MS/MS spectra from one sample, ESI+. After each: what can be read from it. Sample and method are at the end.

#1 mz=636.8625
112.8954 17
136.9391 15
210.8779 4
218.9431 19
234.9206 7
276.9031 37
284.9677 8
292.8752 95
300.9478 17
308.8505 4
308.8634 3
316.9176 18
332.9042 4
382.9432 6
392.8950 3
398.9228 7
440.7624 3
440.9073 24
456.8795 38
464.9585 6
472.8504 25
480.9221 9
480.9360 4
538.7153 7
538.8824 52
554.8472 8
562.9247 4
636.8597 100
Reads as inorganic or metal-containing ion. (p = 0.80). tR 0.4 min.

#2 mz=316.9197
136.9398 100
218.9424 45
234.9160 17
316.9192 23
Reads as salt cluster ion (C4H9O8PNaK2+). (p = 0.97). tR 0.4 min.

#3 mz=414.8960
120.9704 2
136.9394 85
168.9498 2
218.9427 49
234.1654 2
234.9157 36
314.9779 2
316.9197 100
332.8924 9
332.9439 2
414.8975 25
Reads as inorganic or metal-containing ion. (p = 0.80). tR 0.4 min.

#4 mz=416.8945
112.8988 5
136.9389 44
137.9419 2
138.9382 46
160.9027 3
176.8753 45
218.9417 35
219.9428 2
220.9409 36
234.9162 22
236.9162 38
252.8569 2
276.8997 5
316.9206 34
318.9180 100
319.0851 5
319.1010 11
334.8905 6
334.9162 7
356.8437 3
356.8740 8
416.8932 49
Reads as inorganic or metal-containing ion. (p = 0.80). tR 0.4 min.

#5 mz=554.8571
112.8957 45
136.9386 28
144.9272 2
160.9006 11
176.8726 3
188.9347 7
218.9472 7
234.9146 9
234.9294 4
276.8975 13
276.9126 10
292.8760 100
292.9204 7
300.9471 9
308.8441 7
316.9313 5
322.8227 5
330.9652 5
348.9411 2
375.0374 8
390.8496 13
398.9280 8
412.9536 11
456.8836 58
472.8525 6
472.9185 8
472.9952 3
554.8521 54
Reads as inorganic or metal-containing ion. (p = 0.80). tR 0.4 min.

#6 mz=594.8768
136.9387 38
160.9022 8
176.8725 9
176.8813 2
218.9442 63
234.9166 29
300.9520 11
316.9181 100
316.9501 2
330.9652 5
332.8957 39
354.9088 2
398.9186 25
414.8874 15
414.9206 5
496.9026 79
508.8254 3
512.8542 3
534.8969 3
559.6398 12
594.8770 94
Reads as inorganic or metal-containing ion. (p = 0.80). tR 0.5 min.

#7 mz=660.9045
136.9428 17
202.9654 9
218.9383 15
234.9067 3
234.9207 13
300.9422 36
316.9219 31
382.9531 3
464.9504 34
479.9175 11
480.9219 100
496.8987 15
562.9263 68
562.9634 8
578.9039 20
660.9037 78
Reads as inorganic or metal-containing ion. (p = 0.80). tR 0.5 min.

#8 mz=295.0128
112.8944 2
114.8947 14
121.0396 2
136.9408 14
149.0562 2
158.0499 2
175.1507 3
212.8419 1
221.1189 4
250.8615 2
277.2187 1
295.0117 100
Reads as inorganic or metal-containing ion. (p = 0.80). tR 0.5 min.

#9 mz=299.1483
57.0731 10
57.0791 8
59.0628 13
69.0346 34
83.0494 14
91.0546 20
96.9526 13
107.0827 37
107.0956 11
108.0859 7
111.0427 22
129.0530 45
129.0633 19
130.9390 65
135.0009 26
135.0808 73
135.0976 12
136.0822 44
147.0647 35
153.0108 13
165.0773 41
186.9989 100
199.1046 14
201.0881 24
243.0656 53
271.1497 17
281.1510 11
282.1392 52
Low-mass fragments fit 91.0546 C7H7+, 69.0346 C4H5O+. Possible markers: 91.0546 (benzyl or tropylium). tR 0.5 min.

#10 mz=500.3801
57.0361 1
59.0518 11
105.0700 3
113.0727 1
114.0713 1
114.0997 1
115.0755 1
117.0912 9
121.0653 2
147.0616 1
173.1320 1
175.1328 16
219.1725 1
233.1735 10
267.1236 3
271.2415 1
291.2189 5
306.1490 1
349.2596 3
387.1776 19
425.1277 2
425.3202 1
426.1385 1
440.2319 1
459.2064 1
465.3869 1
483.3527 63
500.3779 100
[M+NH4]+ of C24H50O9; a weak lead is PPG (8), CC(O)COC(C)COC(C)COC(C)COC(C)COC(C)COC(C)COC(C)CO or something close to it. Class: Organooxygen compounds. (p = 0.66). tR 0.5 min.
Structure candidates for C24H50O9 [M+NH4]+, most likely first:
PPG (8), CC(O)COC(C)COC(C)COC(C)COC(C)COC(C)COC(C)COC(C)CO: 19%
CC(O)COC(C)COC(C)COC(C)COCC(C)OCC(C)OCC(C)OCC(C)O: 7%
OCCCOCCCOCCCOCCCOCCCOCCCOCCCOCCCO: 6%
something else: 68%
Peak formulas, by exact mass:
105.0700 C8H9+
117.0912 C6H13O2+
175.1328 C9H19O3+
233.1735 C12H25O4+
483.3527 C24H51O9+
500.3779 C24H54NO9+ (precursor)

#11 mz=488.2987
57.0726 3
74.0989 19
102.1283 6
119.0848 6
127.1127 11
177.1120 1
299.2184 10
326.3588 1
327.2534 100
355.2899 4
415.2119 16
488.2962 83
Tentative formulas, best first: C28H42NO6+ (score 0.46, explains 71%). Low-mass fragments fit 102.1283 C6H16N+. tR 0.6 min.

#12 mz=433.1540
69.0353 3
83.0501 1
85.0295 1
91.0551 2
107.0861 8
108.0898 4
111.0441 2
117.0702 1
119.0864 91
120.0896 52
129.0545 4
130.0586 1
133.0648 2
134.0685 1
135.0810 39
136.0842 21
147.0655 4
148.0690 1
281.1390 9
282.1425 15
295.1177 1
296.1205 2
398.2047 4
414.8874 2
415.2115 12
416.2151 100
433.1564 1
Low-mass fragments fit 119.0864 C9H11+, 107.0861 C8H11+. tR 0.6 min.

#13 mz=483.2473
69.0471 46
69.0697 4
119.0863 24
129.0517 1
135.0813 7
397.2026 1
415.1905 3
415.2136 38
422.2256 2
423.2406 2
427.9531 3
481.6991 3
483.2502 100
Low-mass fragments fit 119.0863 C9H11+, 69.0697 C5H9+. tR 0.6 min.

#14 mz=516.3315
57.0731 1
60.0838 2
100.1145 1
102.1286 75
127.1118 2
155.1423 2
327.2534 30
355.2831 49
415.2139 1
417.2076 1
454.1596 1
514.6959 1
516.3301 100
Tentative formulas, best first: C30H46NO6+ (score 0.42, explains 79%). Low-mass fragments fit 102.1286 C6H16N+. tR 0.7 min.

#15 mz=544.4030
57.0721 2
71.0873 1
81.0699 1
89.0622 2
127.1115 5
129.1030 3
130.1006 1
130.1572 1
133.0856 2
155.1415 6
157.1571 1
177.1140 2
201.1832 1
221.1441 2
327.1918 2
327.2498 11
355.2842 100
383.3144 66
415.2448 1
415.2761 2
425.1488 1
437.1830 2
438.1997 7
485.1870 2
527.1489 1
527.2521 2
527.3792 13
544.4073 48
Ion formula probably C26H58NO10+. This spectrum alone may not be enough to confirm it. tR 0.8 min.

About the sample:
Organism or sample type: Homo sapiens
Clinical group: epiretinal membrane
Material: vitreous body
Method: positive mode
Study: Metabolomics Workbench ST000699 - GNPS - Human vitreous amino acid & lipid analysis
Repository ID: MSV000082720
